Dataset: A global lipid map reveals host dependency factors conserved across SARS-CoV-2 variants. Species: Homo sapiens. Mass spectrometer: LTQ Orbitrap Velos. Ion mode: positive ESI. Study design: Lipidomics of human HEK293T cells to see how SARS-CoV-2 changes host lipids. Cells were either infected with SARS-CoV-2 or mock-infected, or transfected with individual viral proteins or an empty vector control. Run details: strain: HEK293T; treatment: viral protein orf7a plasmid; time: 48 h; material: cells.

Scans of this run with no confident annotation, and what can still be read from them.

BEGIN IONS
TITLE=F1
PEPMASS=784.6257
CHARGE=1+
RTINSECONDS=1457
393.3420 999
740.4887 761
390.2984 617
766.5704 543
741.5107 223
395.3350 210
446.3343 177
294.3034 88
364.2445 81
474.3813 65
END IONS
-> Best ion formula, uncertain: C45H87NO7P+.

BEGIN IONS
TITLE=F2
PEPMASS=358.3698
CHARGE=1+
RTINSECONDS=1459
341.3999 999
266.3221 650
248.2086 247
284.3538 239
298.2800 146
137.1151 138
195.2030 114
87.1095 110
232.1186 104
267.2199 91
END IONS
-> Best ion formula, uncertain: C22H48NO2+. Some main peaks are unassigned, so the spectrum may be mixed.

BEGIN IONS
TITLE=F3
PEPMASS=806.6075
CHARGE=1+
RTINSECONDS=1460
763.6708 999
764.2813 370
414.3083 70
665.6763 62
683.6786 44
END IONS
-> Ion formula C45H86NNaO7P+; adduct and structure open. Another ion of the same compound would help confirm this. Some main peaks are unassigned, so the spectrum may be mixed.

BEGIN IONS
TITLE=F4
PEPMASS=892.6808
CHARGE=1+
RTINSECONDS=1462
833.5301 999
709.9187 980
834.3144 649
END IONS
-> Ion formula C50H96NNaO8P+; adduct and structure open. This scan alone may not settle the call. Some main peaks are unassigned, so the spectrum may be mixed.

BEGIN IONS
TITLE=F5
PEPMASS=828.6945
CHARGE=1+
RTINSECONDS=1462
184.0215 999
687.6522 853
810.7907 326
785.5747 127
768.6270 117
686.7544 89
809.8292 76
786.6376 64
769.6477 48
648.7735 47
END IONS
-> Probably HexCer 42:0;O4, C48H95NO10, as [M+H-H2O]+. This scan alone may not settle the call. Estimated probability 0.70.
Peak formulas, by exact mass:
  m/z 687.6522 C42H87O6+ (C6H7NO3 lost)

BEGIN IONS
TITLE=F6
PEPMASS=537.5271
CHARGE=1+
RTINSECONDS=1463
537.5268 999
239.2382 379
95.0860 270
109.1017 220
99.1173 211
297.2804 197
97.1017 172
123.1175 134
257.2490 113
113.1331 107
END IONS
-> Tentative formulas, best first: C35H69O3+, score 0.88. The first would be C35H68O3 as [M+H]+. Assuming C35H69O3+: fragment formulas: 297.2804 C19H37O2+, 257.2490 C16H33O2+, 239.2382 C16H31O+, 123.1175 C9H15+, 113.1331 C8H17+, 109.1017 C8H13+, 99.1173 C7H15+, 97.1017 C7H13+, 95.0860 C7H11+.

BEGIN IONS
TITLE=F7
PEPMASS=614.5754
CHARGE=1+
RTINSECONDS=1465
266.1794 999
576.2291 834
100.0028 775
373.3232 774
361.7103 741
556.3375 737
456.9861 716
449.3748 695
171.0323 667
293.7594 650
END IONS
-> Best ion formula, uncertain: C37H76NO5+.

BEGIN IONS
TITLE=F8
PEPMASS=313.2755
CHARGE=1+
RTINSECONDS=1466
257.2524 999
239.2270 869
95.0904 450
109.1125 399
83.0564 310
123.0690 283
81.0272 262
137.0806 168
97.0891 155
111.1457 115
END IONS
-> Ion formula C19H37O3+; adduct and structure open. This scan alone may not settle the call. Some main peaks are unassigned, so the spectrum may be mixed.

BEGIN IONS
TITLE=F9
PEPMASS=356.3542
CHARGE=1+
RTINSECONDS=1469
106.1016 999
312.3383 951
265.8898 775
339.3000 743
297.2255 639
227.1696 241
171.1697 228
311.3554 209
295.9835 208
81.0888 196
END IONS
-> Best ion formula, uncertain: C22H46NO2+.

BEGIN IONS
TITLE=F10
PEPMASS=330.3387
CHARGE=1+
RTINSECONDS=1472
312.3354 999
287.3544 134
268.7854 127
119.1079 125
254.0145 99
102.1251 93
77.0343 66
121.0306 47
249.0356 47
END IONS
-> Best ion formula, uncertain: C20H44NO2+. Some main peaks are unassigned, so the spectrum may be mixed.

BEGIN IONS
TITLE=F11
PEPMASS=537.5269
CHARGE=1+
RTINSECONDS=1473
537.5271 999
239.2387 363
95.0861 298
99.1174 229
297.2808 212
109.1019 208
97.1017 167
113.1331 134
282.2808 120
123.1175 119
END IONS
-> Tentative formulas, best first: C35H69O3+, score 0.84. The first would be C35H68O3 as [M+H]+. Assuming C35H69O3+: peaks explained: 297.2808 C19H37O2+, 239.2387 C16H31O+, 123.1175 C9H15+, 113.1331 C8H17+, 109.1019 C8H13+, 99.1174 C7H15+, 97.1017 C7H13+, 95.0861 C7H11+.

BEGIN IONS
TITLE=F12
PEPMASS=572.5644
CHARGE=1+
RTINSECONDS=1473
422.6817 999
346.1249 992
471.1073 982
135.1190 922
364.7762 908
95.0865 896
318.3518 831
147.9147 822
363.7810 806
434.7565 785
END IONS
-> Best ion formula, uncertain: C35H74NO4+.

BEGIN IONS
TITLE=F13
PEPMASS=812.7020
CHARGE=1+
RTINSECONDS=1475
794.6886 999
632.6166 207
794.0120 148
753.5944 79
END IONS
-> Tentatively the lipid HexCer 42:1;O2 (C48H93NO8, [M+H]+). Estimated probability 0.68.
Peak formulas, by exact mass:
  m/z 794.6886 C48H92NO7+ (H2O lost)
  m/z 632.6166 C45H78N+ (C3H16O8 lost)

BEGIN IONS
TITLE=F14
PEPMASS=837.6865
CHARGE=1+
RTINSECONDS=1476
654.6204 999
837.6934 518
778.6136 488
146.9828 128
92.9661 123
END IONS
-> Probably SM 42:1;O2, C47H95N2O6P, as [M+Na]+. Estimated probability 0.82.
Peak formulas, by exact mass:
  m/z 837.6934 C47H95N2NaO6P+ (precursor)
  m/z 778.6136 C44H86NNaO6P+ (C3H9N lost)
  m/z 146.9828 C2H5NaO4P+

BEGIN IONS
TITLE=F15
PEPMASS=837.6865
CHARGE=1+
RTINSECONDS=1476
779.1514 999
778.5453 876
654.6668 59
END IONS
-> Ion formula C47H95N2NaO6P+; adduct and structure open. This scan alone may not settle the call.
